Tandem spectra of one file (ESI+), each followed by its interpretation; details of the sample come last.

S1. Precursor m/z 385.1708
81.0337 (4) (C5H5O+)
85.0286 (100) (C4H5O2+)
87.0442 (3)
91.0392 (4) (C3H7O3+)
97.0285 (47) (C5H5O2+)
99.0440 (4) (C5H7O2+)
101.0598 (4) (C5H9O2+)
103.0391 (3)
107.0492 (3)
109.0285 (11) (C6H5O2+)
115.0390 (25) (C5H7O3+)
127.0391 (41) (C6H7O3+)
133.0496 (31) (C5H9O4+)
145.0496 (59) (C6H9O4+)
163.0603 (10) (C6H11O5+)
169.0860 (13) (C9H13O3+)
187.0966 (5) (C9H15O4+ (loss of C6H14O7))
253.1281 (6) (C10H21O7+ (loss of C5H8O4))
Best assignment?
Likely formula C15H28O11 ([M+H]+, ion C15H29O11+). (p = 0.73). Eluted at 32 s.

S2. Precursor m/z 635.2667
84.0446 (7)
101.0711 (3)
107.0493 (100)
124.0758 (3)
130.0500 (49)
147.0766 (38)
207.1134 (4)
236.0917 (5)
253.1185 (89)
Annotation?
Fragments with one fitting formula: 147.0766 C5H11N2O3+, 130.0500 C5H8NO3+, 107.0493 C7H7O+, 84.0446 C4H6NO+. Tentative formulas, best first: C27H43N2O15+, score 0.45. Eluted at 32 s.

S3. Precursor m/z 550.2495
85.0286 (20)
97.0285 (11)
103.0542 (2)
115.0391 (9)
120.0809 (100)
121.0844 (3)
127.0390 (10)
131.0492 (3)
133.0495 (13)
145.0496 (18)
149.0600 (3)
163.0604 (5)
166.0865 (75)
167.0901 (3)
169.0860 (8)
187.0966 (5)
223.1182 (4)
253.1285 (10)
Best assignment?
Tentative formulas, best first: C24H40NO13+, score 0.90. If right, neutral C24H36O13, [M+NH4]+. Under C24H40NO13+: peaks explained: 253.1285 C10H21O7+, 187.0966 C9H15O4+, 169.0860 C9H13O3+, 166.0865 C9H12NO2+, 163.0604 C6H11O5+, 145.0496 C6H9O4+, 133.0495 C5H9O4+, 127.0390 C6H7O3+, 115.0391 C5H7O3+, 97.0285 C5H5O2+, 85.0286 C4H5O2+. Eluted at 32 s.

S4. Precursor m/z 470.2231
85.0286 (12) (C4H5O2+)
88.0758 (12)
88.1122 (9)
97.0286 (11) (C5H5O2+)
113.0599 (14) (C6H9O2+)
115.0392 (3)
120.0809 (5)
127.0389 (4)
131.0704 (100) (C6H11O3+)
145.0496 (11) (C6H9O4+)
158.9979 (2)
166.0871 (2)
178.1075 (3)
293.1231 (19) (C12H21O8+ (loss of C7H15NO4))
330.3513 (2)
347.1899 (2)
424.1205 (10)
470.2237 (59) (C19H36NO12+ precursor)
Which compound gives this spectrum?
Likely formula C19H32O12 ([M+NH4]+, ion C19H36NO12+). (p = 0.72). Eluted at 33 s.

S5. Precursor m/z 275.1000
85.0285 (8) (C4H5O2+ (loss of C8H11N2NaO2))
95.0605 (4)
97.0286 (3)
113.0710 (100) (C5H9N2O+ (loss of C7H7NaO3))
116.0709 (2)
127.0391 (1)
129.0313 (11) (C7H6NaO+ (loss of C5H10N2O3))
145.0499 (1)
151.0480 (12) (C5H8N2NaO2+ (loss of C7H8O2))
152.0320 (29) (C5H7NNaO3+ (loss of C7H9NO))
230.0800 (5) (C11H13NNaO3+ (loss of CH3NO))
257.0897 (17) (C12H14N2NaO3+ (loss of H2O))
258.0719 (2)
275.0997 (38) (C12H16N2NaO4+ precursor)
What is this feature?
Best ion formula, uncertain: C12H16N2NaO4+. (p = 0.54). Eluted at 34 s.
Chance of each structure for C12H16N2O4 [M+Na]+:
  NC(CCC(=O)NCc1ccccc1O)C(=O)O, p=0.21
  NC(CCC(=O)NCc1ccc(O)cc1)C(=O)O, p=0.10
  none of these, p=0.69

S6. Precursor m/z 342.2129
87.0080 (13) (C3H3O3+)
101.0234 (15) (C4H5O3+)
111.0078 (13) (C5H3O3+)
115.0390 (15) (C5H7O3+)
116.0709 (18)
117.0911 (56) (C6H13O2+)
129.0182 (12) (C5H5O4+)
133.0495 (34) (C5H9O4+)
135.1016 (58) (C6H15O3+)
143.0339 (47) (C6H7O4+ (loss of C8H25NO4))
161.0452 (21) (C6H9O5+ (loss of C8H23NO3))
171.0289 (33) (C7H7O5+ (loss of C7H25NO3))
175.0597 (19) (C7H11O5+ (loss of C7H21NO3))
185.0448 (31) (C8H9O5+ (loss of C6H23NO3))
189.0392 (14)
275.0399 (100)
289.0558 (44)
342.2092 (13) (C14H32NO8+ precursor)
Best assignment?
Best ion formula, uncertain: C14H32NO8+. This spectrum alone may not be enough to confirm it. (p = 0.56). Eluted at 34 s.

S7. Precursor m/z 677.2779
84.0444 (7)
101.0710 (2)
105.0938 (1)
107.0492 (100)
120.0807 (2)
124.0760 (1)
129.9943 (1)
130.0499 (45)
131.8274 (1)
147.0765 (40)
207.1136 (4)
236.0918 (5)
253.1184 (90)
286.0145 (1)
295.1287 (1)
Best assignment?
Tentative formulas, best first: C29H45N2O16+, score 0.53. Under C29H45N2O16+: assigned ions: 253.1184 C12H17N2O4+, 236.0918 C12H14NO4+, 207.1136 C11H15N2O2+, 147.0765 C5H11N2O3+, 130.0499 C5H8NO3+, 107.0492 C7H7O+, 84.0444 C4H6NO+. Eluted at 34 s.

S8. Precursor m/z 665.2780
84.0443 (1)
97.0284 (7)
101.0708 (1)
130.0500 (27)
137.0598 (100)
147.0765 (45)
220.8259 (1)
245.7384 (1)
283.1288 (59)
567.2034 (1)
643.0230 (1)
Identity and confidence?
Tentative formulas, best first: C28H45N2O16+, score 0.53. Under C28H45N2O16+: fragment formulas: 283.1288 C13H19N2O5+, 147.0765 C5H11N2O3+, 137.0598 C8H9O2+, 130.0500 C5H8NO3+, 97.0284 C5H5O2+. Eluted at 36 s.

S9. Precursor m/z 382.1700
84.0447 (18) (C4H6NO+)
85.0286 (8) (C4H5O2+)
88.0758 (52) (C4H10NO+)
90.0550 (20) (C3H8NO2+)
97.0286 (3)
101.0712 (7)
107.0492 (100) (C7H7O+)
130.0499 (74) (C5H8NO3+)
147.0764 (45)
184.0972 (7) (C9H14NO3+ (loss of C6H14O7))
202.1077 (13) (C9H16NO4+ (loss of C6H12O6))
207.1132 (5)
213.0873 (5)
220.1183 (41) (C9H18NO5+ (loss of C6H10O5))
236.0930 (3)
250.1291 (7) (C10H20NO6+ (loss of C5H8O4))
253.1185 (40)
336.1057 (10) (C13H20O10+•)
Which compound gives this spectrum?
Best ion formula, uncertain: C15H28NO10+. This ion alone may not settle the call. (p = 0.64). Eluted at 38 s.

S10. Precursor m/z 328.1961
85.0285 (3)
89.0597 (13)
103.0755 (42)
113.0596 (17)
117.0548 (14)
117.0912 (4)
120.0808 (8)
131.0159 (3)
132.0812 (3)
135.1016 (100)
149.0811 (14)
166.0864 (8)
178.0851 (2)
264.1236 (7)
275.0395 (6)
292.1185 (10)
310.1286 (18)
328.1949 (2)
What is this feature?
Fragments with one fitting formula: 149.0811 C6H13O4+, 135.1016 C6H15O3+, 120.0808 C8H10N+, 117.0548 C5H9O3+, 113.0596 C6H9O2+, 103.0755 C5H11O2+, 89.0597 C4H9O2+. Tentative formulas, best first: C13H30NO8+, score 0.48. Eluted at 38 s.

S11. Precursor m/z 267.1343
84.0446 (14) (C4H6NO+ (loss of C9H13NO3))
93.0701 (2)
107.0493 (5) (C7H7O+ hydroxybenzyl)
120.0446 (4) (C7H6NO+ (loss of C6H13NO3))
121.0649 (100) (C8H9O+ (piece *CCc1ccc(O)cc1))
130.0500 (19) (C5H8NO3+ (piece *C(=O)CCC(N)C(=O)O))
138.0554 (1)
138.0914 (21) (C8H12NO+ (piece *NCCc1ccc(O)cc1))
144.0657 (2)
199.0716 (2)
221.1286 (7) (C12H17N2O2+ (loss of CH2O2))
250.1074 (19) (C13H16NO4+ (loss of NH3))
267.1339 (14) (C13H19N2O4+ precursor)
Best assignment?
Likely gamma-glutamyltyramine, NC(CCC(=O)NCCc1ccc(O)cc1)C(=O)O (C13H18N2O4, [M+H]+). Class: Carboxylic acids and derivatives. (p = 0.72). Eluted at 39 s.
Chance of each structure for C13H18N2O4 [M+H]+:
  gamma-glutamyltyramine, NC(CCC(=O)NCCc1ccc(O)cc1)C(=O)O, p=0.72
  NC(=O)CCC(NCCc1ccc(O)cc1)C(=O)O, p=0.03
  none of these, p=0.25

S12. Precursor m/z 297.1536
85.0286 (4) (C4H5O2+)
85.0398 (1)
89.0599 (34) (C4H9O2+)
117.0912 (17) (C6H13O2+ (loss of C6H12O6))
135.1016 (100) (C6H15O3+ (loss of C6H10O5))
136.0758 (4)
152.0710 (1)
165.0550 (2)
182.0811 (2)
251.1014 (1)
Annotation?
Best ion formula, uncertain: C12H25O8+. (p = 0.63). Eluted at 39 s.

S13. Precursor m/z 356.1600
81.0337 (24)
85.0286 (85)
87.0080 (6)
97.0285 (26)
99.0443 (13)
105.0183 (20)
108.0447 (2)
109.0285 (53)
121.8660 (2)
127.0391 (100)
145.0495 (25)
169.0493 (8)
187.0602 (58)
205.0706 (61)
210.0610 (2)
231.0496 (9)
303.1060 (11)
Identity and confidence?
Fragments with one fitting formula: 127.0391 C6H7O3+, 109.0285 C6H5O2+, 105.0183 C3H5O4+, 99.0443 C5H7O2+, 97.0285 C5H5O2+, 87.0080 C3H3O3+, 85.0286 C4H5O2+, 81.0337 C5H5O+. Eluted at 40 s.

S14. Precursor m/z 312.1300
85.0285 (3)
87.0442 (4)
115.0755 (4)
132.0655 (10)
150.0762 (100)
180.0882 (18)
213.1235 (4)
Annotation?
Neutral losses: C5H8O4 to 180.0882, C6H10O5 to 150.0762, C6H12O6 to 132.0655. Fragments with one fitting formula: 150.0762 C5H12NO4+, 132.0655 C5H10NO3+. Tentative formulas, best first: C11H22NO9+, score 0.11. Eluted at 40 s.

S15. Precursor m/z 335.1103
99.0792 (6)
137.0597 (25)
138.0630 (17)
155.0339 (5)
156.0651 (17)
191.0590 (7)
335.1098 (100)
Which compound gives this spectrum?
No confident match or formula. Eluted at 42 s.

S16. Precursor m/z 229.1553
86.0966 (63) (C5H12N+ (loss of C6H9NO3))
116.0707 (100) (C5H10NO2+ (loss of C6H11NO))
229.1550 (18) (C11H21N2O3+ precursor)
Best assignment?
Likely formula C11H20N2O3 ([M+H]+, ion C11H21N2O3+). Class: Carboxylic acids and derivatives. (p = 0.99). Eluted at 47 s.
Chance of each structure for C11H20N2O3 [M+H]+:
  H-Ile-Pro-OH, CCC(C)C(N)C(=O)N1CCCC1C(=O)O, p=0.29
  Leucylproline, CC(C)CC(N)C(=O)N1CCCC1C(=O)O, p=0.17
  none of these, p=0.54

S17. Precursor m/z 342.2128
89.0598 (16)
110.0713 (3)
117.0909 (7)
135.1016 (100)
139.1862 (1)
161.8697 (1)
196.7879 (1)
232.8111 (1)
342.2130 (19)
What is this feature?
Tentative formulas, best first: C14H32NO8+, score 0.54. If right, neutral C14H28O8, [M+NH4]+. Under C14H32NO8+: fragment formulas: 135.1016 C6H15O3+, 117.0909 C6H13O2+, 89.0598 C4H9O2+. Eluted at 55 s.

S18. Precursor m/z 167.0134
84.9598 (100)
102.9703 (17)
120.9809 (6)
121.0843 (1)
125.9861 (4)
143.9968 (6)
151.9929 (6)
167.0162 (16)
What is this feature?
Reads as inorganic or metal-containing ion. (p = 0.80). Eluted at 55 s.

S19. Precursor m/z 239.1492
87.0441 (2)
89.0599 (100) (C4H9O2+ (piece *CCOCCO))
93.9355 (1)
107.0705 (2)
111.1228 (1)
133.0860 (43) (C6H13O3+ (piece *CCOCCOCCO))
147.9993 (1)
151.0966 (2)
177.1120 (5) (C8H17O4+ (piece *CCOCCOCCOCCO))
195.1225 (2)
239.1482 (7) (C10H23O6+ precursor)
Which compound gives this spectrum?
Likely pentaethylene glycol, OCCOCCOCCOCCOCCO (C10H22O6, [M+H]+). Class: Organooxygen compounds. (p = 0.90). Eluted at 56 s.
Chance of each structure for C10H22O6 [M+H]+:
  pentaethylene glycol, OCCOCCOCCOCCOCCO, p=0.90
  none of these, p=0.10

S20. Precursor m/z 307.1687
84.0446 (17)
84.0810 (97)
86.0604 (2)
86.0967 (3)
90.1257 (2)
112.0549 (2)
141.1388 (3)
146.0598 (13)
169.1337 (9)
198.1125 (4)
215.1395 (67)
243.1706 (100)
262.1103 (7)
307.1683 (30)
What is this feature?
Tentative formulas, best first: C13H27N2O4S+, score 0.81. If right, neutral C13H26N2O4S, [M+H]+. Under C13H27N2O4S+: peaks explained: 262.1103 C11H20NO4S+, 243.1706 C12H23N2O3+, 215.1395 C10H19N2O3+, 169.1337 C9H17N2O+, 146.0598 C9H8NO+, 84.0810 C5H10N+, 84.0446 C4H6NO+. Eluted at 63 s.

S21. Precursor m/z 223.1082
84.0446 (69) (C4H6NO+ (loss of C7H9NO2))
94.0652 (100) (C6H8N+ (loss of C5H7NO3))
120.0809 (82) (C8H10N+ (loss of C3H5NO3))
130.0500 (57) (C5H8NO3+ (loss of C6H7N))
166.0866 (46) (C9H12NO2+ (loss of C2H3NO))
177.1022 (20) (C10H13N2O+ (loss of CH2O2))
206.0814 (27) (C11H12NO3+ (loss of NH3))
211.2518 (2)
223.1087 (6) (C11H15N2O3+ precursor)
Annotation?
[M+H]+ of C11H14N2O3; best candidate, uncertain: H-glu(anilide)-oh, NC(CCC(=O)Nc1ccccc1)C(=O)O. Class: Carboxylic acids and derivatives. (p = 0.68). Eluted at 65 s.
Chance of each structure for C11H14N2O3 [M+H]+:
  H-glu(anilide)-oh, NC(CCC(=O)Nc1ccccc1)C(=O)O, p=0.68
  none of these, p=0.32

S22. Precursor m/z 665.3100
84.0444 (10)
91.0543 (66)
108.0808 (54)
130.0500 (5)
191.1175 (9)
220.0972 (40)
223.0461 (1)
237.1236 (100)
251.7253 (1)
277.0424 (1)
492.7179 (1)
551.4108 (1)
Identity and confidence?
Fragments with one fitting formula: 130.0500 C5H8NO3+, 108.0808 C7H10N+, 91.0543 C7H7+, 84.0444 C4H6NO+. Commonly read as 91.0543 (benzyl or tropylium), though other structures fit. Tentative formulas, best first: C33H49N2O10S+, score 0.11. Eluted at 69 s.

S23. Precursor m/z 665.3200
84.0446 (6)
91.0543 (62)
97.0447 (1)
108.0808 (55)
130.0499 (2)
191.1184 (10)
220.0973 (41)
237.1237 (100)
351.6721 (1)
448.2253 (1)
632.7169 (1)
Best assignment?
Fragments with one fitting formula: 108.0808 C7H10N+, 91.0543 C7H7+, 84.0446 C4H6NO+. Commonly read as 91.0543 (benzyl or tropylium), though other structures fit. Eluted at 69 s.

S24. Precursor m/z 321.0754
116.8947 (1)
124.0071 (8)
142.0177 (27)
148.0603 (2)
160.0284 (13)
164.0385 (6)
182.0483 (4)
206.0487 (5)
218.0499 (8)
224.0606 (1)
231.0809 (16) (C17H11O+ (loss of C2H2O4))
249.0913 (7) (C17H13O2+ (loss of C2O3))
275.0704 (77) (C18H11O3+ (loss of CH2O2))
293.0807 (100) (C18H13O4+ (loss of CO))
316.0965 (4)
Identity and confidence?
Best ion formula, uncertain: C19H13O5+. (p = 0.64). Eluted at 70 s.

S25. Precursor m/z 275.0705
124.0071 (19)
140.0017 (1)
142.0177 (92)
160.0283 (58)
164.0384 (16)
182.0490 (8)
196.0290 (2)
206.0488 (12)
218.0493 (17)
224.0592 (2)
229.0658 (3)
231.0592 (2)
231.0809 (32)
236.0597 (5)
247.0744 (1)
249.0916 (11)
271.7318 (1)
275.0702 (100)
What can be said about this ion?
Reads as calcium adduct ion (CaC12H15N2O3+). (p = 0.83). Eluted at 71 s.

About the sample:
Species: Cucumis melo
MS platform: Q Exactive
Preparation in this study: Melon root extracts analysed by LC-MS/MS on a Q Exactive; root sections start, middle and end sampled 5 days after bacterization.
Study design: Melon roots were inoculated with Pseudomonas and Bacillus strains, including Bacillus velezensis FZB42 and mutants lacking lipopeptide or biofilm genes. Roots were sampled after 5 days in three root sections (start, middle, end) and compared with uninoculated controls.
Time: 5 days
Material: root, start section
Dataset: bacterized roots
Accession: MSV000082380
